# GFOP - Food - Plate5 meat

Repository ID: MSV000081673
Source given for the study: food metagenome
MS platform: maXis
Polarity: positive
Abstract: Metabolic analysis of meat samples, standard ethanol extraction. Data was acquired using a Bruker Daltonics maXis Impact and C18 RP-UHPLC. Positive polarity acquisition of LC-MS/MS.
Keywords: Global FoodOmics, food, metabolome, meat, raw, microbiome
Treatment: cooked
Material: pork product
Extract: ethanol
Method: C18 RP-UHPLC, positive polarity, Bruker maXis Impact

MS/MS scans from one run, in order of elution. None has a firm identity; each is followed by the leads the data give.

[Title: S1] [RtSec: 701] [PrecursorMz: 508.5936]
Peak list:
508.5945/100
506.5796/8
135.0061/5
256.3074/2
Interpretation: Likely inorganic or metal-containing ion. This scan alone may not settle the call.

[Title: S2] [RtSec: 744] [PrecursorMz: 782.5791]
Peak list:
146.9842/100
782.5788/88 (C42H82NNaO8P+ precursor)
723.5030/63 (C39H73NaO8P+ loss of C3H9N)
599.5101/54
184.0751/45
780.5607/42
577.5289/30
597.4955/28
721.4901/28
724.5098/27
578.5320/17
600.5206/14
575.5219/10
725.5096/10
164.9940/8
576.5168/7
722.4788/7
86.0989/7
598.5010/7
265.2592/6
779.5945/5
579.5277/4
Interpretation: Best ion formula, uncertain: C42H82NNaO8P+. This scan alone may not settle the call.

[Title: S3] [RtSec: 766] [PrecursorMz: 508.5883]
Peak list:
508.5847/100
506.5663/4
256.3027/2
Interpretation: The ion is C35H74N+. This scan alone may not settle the call.

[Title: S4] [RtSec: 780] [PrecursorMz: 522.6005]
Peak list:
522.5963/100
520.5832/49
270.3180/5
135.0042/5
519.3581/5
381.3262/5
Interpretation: The ion is C36H76N+. This scan alone may not settle the call.
